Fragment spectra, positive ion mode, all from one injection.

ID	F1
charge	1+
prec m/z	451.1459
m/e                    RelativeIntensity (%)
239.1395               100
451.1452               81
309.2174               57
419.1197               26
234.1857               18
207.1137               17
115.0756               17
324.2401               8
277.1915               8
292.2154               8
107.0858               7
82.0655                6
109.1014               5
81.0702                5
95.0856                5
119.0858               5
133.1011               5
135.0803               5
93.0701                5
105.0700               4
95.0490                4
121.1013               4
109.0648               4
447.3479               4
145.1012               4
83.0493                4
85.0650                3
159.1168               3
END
Losses from the precursor: CH4O to 419.1197. By mass alone: 115.0756 C6H11O2+, 109.1014 C8H13+, 107.0858 C8H11+, 95.0856 C7H11+, 82.0655 C5H8N+, 81.0702 C6H9+. No confident formula. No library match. Eluted at 9.0 min.

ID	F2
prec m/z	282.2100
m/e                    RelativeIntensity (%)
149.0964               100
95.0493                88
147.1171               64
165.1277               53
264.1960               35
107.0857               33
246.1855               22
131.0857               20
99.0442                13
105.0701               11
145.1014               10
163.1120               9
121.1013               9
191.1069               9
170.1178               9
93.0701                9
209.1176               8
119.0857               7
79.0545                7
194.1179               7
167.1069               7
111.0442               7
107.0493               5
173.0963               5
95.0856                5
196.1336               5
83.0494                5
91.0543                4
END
By mass alone: 79.0545 C6H7+. No confident formula. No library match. Eluted at 9.1 min.

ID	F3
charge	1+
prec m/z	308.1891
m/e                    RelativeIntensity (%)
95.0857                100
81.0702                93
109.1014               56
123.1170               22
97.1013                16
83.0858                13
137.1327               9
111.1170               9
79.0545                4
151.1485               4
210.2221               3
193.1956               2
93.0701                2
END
Formula candidates: C14H30NO4S+, score 0.72; C17H27ClN3+, score 0.10. If right, neutral C14H29NO4S, [M+H]+. Assuming C14H30NO4S+: fragment formulas: 151.1485 C11H19+, 137.1327 C10H17+, 123.1170 C9H15+, 111.1170 C8H15+, 109.1014 C8H13+, 97.1013 C7H13+, 95.0857 C7H11+, 83.0858 C6H11+, 81.0702 C6H9+, 79.0545 C6H7+. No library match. Eluted at 9.1 min.

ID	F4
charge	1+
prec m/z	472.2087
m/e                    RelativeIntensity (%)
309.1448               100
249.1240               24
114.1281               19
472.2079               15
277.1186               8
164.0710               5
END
Tentative composition C24H30N3O7+. Eluted at 9.1 min.
Assigned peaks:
472.2079: C24H30N3O7+ precursor
309.1448: C15H21N2O5+
277.1186: C14H17N2O4+
249.1240: C13H17N2O3+
164.0710: C9H10NO2+
114.1281: C7H16N+

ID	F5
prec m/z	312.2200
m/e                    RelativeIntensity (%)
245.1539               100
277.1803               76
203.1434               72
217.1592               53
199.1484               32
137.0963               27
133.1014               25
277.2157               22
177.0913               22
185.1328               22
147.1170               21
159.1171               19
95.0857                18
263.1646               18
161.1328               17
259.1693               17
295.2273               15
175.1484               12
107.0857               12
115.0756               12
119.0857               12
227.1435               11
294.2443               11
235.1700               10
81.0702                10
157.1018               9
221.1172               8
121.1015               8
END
Tentative composition C17H30NO4+. Eluted at 9.2 min.
Assigned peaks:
277.1803: C17H25O3+ (loss of H2O + NH3)
263.1646: C16H23O3+ (loss of CH7NO)
259.1693: C17H23O2+ (loss of 2 H2O + NH3)
245.1539: C16H21O2+ (loss of CH9NO2)
235.1700: C15H23O2+ (loss of C2H7NO2)
227.1435: C16H19O+ (loss of CH11NO3)
217.1592: C15H21O+ (loss of C2H9NO3)
203.1434: C14H19O+
199.1484: C15H19+
185.1328: C14H17+
175.1484: C13H19+
161.1328: C12H17+
159.1171: C12H15+
157.1018: C12H13+
147.1170: C11H15+
137.0963: C9H13O+
133.1014: C10H13+
121.1015: C9H13+
119.0857: C9H11+
115.0756: C6H11O2+
107.0857: C8H11+
95.0857: C7H11+
81.0702: C6H9+

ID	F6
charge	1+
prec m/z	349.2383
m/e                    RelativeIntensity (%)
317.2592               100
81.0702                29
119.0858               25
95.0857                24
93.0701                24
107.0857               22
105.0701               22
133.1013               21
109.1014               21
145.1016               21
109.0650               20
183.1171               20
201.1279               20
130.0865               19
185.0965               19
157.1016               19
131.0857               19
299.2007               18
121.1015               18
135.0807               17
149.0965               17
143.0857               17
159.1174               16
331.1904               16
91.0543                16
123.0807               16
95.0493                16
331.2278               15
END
The ion is C21H33O4+. Eluted at 9.2 min.
Assigned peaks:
331.2278: C21H31O3+ (loss of H2O)
299.2007: C20H27O2+ (loss of CH6O2)
201.1279: C14H17O+
185.0965: C13H13O+
183.1171: C14H15+
159.1174: C12H15+
157.1016: C12H13+
149.0965: C10H13O+
145.1016: C11H13+
143.0857: C11H11+
135.0807: C9H11O+
133.1013: C10H13+
131.0857: C10H11+
123.0807: C8H11O+
121.1015: C9H13+
119.0858: C9H11+
109.1014: C8H13+
109.0650: C7H9O+
107.0857: C8H11+
105.0701: C8H9+
95.0857: C7H11+
95.0493: C6H7O+
93.0701: C7H9+
91.0543: C7H7+
81.0702: C6H9+

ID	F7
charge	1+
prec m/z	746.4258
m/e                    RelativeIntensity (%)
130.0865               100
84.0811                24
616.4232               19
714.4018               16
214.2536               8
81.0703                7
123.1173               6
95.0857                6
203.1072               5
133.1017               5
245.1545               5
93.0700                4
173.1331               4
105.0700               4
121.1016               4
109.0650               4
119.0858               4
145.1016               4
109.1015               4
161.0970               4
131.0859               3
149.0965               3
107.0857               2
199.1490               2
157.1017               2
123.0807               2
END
By mass alone: 133.1017 C10H13+, 130.0865 C6H12NO2+, 123.1173 C9H15+, 95.0857 C7H11+, 84.0811 C5H10N+, 81.0703 C6H9+. Commonly read as 84.0811 (lysine or pipecolate immonium), though other structures fit. No confident formula. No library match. Eluted at 9.2 min.

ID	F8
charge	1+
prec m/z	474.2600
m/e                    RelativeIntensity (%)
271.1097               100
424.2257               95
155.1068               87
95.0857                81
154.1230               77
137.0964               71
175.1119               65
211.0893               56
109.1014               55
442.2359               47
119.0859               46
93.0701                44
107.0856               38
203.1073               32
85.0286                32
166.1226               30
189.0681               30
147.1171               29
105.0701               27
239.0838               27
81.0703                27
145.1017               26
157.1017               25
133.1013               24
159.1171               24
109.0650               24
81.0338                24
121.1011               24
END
Tentative composition C21H42NNaO7P+. The call may need more than this one scan. Eluted at 9.3 min.
Assigned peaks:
203.1073: C13H15O2+
175.1119: C12H15O+
166.1226: C10H16NO+
159.1171: C12H15+
157.1017: C12H13+
155.1068: C9H15O2+
154.1230: C9H16NO+
147.1171: C11H15+
145.1017: C11H13+
137.0964: C9H13O+
133.1013: C10H13+
121.1011: C9H13+
119.0859: C9H11+
109.1014: C8H13+
109.0650: C7H9O+
107.0856: C8H11+
105.0701: C8H9+
95.0857: C7H11+
93.0701: C7H9+
85.0286: C4H5O2+
81.0703: C6H9+
81.0338: C5H5O+

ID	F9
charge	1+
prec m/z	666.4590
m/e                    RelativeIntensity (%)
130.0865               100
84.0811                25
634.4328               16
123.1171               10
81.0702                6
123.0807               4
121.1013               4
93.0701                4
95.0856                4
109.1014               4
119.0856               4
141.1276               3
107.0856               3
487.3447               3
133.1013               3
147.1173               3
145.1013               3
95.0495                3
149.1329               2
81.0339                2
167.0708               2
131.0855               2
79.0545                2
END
Tentative composition C37H64NO9+. Eluted at 9.4 min.
Assigned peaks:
634.4328: C36H60NO8+ (loss of CH4O)
130.0865: C6H12NO2+
123.1171: C9H15+
123.0807: C8H11O+
84.0811: C5H10N+
81.0702: C6H9+

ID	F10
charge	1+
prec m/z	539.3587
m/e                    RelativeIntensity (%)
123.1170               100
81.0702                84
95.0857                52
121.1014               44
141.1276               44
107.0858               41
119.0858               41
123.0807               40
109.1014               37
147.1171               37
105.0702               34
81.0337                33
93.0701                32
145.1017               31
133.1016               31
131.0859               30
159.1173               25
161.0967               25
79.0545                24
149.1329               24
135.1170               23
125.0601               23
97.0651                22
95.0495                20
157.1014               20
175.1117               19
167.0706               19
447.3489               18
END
Likely formula C30H50O8 ([M+H]+, ion C30H51O8+). Eluted at 9.4 min.
Assigned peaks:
447.3489: C28H47O4+ (loss of C2H4O4)
175.1117: C12H15O+
167.0706: C9H11O3+
161.0967: C11H13O+
159.1173: C12H15+
157.1014: C12H13+
149.1329: C11H17+
147.1171: C11H15+
145.1017: C11H13+
141.1276: C9H17O+
135.1170: C10H15+
133.1016: C10H13+
131.0859: C10H11+
125.0601: C7H9O2+
123.1170: C9H15+
123.0807: C8H11O+
121.1014: C9H13+
119.0858: C9H11+
109.1014: C8H13+
107.0858: C8H11+
105.0702: C8H9+
97.0651: C6H9O+
95.0857: C7H11+
95.0495: C6H7O+
93.0701: C7H9+
81.0702: C6H9+
81.0337: C5H5O+
79.0545: C6H7+

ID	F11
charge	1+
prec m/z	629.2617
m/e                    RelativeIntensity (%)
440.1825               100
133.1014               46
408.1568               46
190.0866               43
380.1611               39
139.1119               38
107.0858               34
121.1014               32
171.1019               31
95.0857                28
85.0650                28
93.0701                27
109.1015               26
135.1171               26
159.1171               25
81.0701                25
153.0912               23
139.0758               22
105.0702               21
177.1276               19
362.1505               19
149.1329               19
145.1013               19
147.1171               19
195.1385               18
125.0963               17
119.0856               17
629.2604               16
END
By mass alone: 171.1019 C9H15O3+, 159.1171 C12H15+, 153.0912 C9H13O2+, 149.1329 C11H17+, 147.1171 C11H15+, 145.1013 C11H13+, 139.1119 C9H15O+, 139.0758 C8H11O2+, 135.1171 C10H15+, 133.1014 C10H13+, 125.0963 C8H13O+, 121.1014 C9H13+, 119.0856 C9H11+, 109.1015 C8H13+, 107.0858 C8H11+, 105.0702 C8H9+, 95.0857 C7H11+, 93.0701 C7H9+, 85.0650 C5H9O+, 81.0701 C6H9+. Formula candidates: C34H37N4O8+, score 0.17. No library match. Eluted at 9.4 min.

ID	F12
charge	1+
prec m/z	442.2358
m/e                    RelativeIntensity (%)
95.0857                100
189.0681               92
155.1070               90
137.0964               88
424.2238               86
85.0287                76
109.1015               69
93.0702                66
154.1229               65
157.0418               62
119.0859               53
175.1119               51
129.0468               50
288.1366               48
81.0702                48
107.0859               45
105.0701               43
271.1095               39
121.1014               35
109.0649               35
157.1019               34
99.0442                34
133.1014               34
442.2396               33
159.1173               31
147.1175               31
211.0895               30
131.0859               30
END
Formula candidates: C22H37NO6P+, score 0.87. If right, neutral C22H36NO6P, [M+H]+. Assuming C22H37NO6P+: fragments: 288.1366 C13H23NO4P+, 271.1095 C13H20O4P+, 189.0681 C8H14O3P+, 175.1119 C12H15O+, 159.1173 C12H15+, 157.1019 C12H13+, 155.1070 C9H15O2+, 154.1229 C9H16NO+, 147.1175 C11H15+, 137.0964 C9H13O+, 133.1014 C10H13+, 131.0859 C10H11+, 121.1014 C9H13+, 119.0859 C9H11+, 109.1015 C8H13+, 109.0649 C7H9O+, 107.0859 C8H11+, 105.0701 C8H9+, 99.0442 C5H7O2+, 95.0857 C7H11+, 93.0702 C7H9+, 85.0287 C4H5O2+, 81.0702 C6H9+. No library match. Eluted at 9.4 min.

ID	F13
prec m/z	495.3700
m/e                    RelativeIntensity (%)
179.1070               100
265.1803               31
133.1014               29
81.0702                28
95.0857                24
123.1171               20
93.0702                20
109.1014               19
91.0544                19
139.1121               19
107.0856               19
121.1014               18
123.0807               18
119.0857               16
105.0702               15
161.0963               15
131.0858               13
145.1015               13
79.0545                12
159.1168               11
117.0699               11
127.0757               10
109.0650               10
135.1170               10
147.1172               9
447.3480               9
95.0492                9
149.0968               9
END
Formula candidates: C29H51O6+, score 0.55. If right, neutral C29H50O6, [M+H]+. Assuming C29H51O6+: fragments: 447.3480 C28H47O4+, 265.1803 C16H25O3+, 179.1070 C11H15O2+, 161.0963 C11H13O+, 159.1168 C12H15+, 149.0968 C10H13O+, 147.1172 C11H15+, 145.1015 C11H13+, 139.1121 C9H15O+, 135.1170 C10H15+, 133.1014 C10H13+, 131.0858 C10H11+, 127.0757 C7H11O2+, 123.1171 C9H15+, 123.0807 C8H11O+, 121.1014 C9H13+, 119.0857 C9H11+, 117.0699 C9H9+, 109.1014 C8H13+, 109.0650 C7H9O+, 107.0856 C8H11+, 105.0702 C8H9+, 95.0857 C7H11+, 95.0492 C6H7O+, 93.0702 C7H9+, 91.0544 C7H7+, 81.0702 C6H9+, 79.0545 C6H7+. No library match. Eluted at 9.5 min.

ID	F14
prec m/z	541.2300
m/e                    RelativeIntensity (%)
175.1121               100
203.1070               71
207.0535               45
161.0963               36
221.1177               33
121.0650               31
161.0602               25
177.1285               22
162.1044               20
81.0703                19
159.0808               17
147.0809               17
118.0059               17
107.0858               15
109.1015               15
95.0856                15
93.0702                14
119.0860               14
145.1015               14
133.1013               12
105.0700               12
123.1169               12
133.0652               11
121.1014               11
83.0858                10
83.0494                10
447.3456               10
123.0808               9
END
By mass alone: 145.1015 C11H13+, 133.1013 C10H13+, 123.1169 C9H15+, 123.0808 C8H11O+, 121.1014 C9H13+, 121.0650 C8H9O+, 119.0860 C9H11+, 109.1015 C8H13+, 107.0858 C8H11+, 105.0700 C8H9+, 95.0856 C7H11+, 93.0702 C7H9+, 83.0858 C6H11+, 83.0494 C5H7O+, 81.0703 C6H9+. No confident formula. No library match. Eluted at 9.5 min.

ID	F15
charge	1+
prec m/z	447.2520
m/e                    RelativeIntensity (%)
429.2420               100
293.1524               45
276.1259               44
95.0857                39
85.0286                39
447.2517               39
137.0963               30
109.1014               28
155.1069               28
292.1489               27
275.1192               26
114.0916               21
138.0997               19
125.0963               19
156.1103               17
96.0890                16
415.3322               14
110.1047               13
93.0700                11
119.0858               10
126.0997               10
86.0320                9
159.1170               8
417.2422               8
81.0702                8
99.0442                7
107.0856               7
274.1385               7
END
Losses from the precursor: H2O to 429.2420. By mass alone: 159.1170 C12H15+, 155.1069 C9H15O2+, 137.0963 C9H13O+, 125.0963 C8H13O+, 119.0858 C9H11+, 114.0916 C6H12NO+, 109.1014 C8H13+, 107.0856 C8H11+, 99.0442 C5H7O2+, 95.0857 C7H11+, 93.0700 C7H9+, 85.0286 C4H5O2+, 81.0702 C6H9+. No confident formula. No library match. Eluted at 9.5 min.

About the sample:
Source given for the study: environmental samples
MS platform: Q Exactive
Preparation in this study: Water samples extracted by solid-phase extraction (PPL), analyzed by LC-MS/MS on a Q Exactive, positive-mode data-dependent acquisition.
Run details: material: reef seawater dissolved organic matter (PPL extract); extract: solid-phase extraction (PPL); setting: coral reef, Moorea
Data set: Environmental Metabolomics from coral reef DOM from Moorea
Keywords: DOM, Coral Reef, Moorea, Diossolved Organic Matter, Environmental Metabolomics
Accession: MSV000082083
